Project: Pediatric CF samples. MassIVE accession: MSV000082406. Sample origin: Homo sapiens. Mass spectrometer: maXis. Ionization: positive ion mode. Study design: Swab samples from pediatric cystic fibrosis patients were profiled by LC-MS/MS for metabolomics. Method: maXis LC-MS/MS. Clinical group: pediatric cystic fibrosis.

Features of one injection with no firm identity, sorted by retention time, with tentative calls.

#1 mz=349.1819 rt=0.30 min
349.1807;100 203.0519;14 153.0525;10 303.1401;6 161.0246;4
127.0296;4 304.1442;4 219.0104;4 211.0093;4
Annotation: Best ion formula, uncertain: C14H30NaO8+. Confidence 0.58.
Peak formulas, by exact mass: 203.0519 = C6H12NaO6+; 303.1401 = C12H24NaO7+ loss of C2H6O; 349.1807 = C14H30NaO8+ (precursor)

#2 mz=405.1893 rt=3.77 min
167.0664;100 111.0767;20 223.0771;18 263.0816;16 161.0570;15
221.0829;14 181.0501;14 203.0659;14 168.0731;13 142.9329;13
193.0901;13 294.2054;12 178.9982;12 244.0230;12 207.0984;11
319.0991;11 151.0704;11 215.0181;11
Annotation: Best ion formula, uncertain: C22H29O7+. This ion alone may not settle the call. Much of the strong signal is not assigned to this ion.

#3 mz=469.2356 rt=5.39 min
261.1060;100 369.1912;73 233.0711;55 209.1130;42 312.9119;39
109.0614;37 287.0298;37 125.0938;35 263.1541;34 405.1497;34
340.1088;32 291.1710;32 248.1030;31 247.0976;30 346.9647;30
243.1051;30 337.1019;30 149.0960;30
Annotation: Fragments with one fitting formula: 149.0960 C10H13O+.

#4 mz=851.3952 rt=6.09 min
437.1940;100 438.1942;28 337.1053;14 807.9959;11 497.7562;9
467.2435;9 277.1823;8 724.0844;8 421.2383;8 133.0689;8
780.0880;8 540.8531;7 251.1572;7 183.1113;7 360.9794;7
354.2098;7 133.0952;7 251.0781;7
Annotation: Best ion formula, uncertain: C48H60NaO12+. This ion alone may not settle the call. Confidence 0.72.

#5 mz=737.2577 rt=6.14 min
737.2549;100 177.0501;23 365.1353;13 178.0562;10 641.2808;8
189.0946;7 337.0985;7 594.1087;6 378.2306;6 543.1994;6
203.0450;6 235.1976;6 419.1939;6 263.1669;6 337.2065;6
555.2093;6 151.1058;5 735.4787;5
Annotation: The ion is C40H42NaO12+. This ion alone may not settle the call.

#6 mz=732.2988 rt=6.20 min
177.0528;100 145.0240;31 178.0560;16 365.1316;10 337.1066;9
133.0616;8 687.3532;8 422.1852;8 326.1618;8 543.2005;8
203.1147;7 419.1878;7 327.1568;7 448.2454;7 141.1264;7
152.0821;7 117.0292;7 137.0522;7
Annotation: Best ion formula, uncertain: C40H46NO12+. This ion alone may not settle the call. Much of the strong signal is not assigned to this ion.

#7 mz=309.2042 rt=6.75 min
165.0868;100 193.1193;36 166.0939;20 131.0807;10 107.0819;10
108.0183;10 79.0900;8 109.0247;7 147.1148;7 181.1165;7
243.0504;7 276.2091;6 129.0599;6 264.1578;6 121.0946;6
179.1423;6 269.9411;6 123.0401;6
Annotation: Best ion formula, uncertain: C18H29O4+. This scan alone may not settle the call. Much of the strong signal is not assigned to this ion.

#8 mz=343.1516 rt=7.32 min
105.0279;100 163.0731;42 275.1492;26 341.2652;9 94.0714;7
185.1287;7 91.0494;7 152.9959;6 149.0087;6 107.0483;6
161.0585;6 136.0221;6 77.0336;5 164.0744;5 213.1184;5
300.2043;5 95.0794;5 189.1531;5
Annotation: The ion is C20H23O5+. This scan alone may not settle the call. Much of the strong signal is not assigned to this ion.

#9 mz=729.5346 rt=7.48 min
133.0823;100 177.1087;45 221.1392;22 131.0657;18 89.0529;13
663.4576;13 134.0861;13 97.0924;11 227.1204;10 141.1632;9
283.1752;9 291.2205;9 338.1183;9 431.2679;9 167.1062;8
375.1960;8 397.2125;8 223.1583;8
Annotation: Best ion formula, uncertain: C37H77O13+. This scan alone may not settle the call. Much of the strong signal is not assigned to this ion.

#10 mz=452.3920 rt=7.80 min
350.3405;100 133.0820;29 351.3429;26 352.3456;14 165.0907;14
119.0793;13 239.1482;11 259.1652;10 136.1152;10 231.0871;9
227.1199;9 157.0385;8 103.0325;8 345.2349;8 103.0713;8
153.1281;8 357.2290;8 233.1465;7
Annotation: No annotation.

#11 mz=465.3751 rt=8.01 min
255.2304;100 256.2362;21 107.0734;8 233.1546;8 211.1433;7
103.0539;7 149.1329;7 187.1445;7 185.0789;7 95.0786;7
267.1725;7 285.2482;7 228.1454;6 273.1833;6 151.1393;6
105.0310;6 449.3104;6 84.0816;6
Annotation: Fragments with one fitting formula: 149.1329 C11H17+, 103.0539 C8H7+.

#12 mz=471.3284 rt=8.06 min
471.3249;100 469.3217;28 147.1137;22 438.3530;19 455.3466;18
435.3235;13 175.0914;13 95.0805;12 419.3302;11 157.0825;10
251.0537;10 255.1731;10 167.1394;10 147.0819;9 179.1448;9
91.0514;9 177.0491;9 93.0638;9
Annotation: Unassigned.

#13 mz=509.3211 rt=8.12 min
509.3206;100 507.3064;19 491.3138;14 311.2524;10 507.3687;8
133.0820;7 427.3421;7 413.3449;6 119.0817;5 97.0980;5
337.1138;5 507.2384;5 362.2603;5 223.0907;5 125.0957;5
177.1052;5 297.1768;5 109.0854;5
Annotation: The ion is C30H46NaO5+. This ion alone may not settle the call.

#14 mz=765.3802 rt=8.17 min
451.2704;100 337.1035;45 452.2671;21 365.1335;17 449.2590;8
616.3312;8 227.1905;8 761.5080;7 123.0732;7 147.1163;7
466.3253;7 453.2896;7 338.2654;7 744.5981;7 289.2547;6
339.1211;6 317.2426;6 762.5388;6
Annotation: Fragments with one fitting formula: 147.1163 C11H15+.

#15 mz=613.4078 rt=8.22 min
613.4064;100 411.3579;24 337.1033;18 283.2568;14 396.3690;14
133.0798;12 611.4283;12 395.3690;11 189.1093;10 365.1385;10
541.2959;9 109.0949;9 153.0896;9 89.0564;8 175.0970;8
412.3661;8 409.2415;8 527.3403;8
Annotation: Best ion formula, uncertain: C35H58NaO7+. This scan alone may not settle the call.
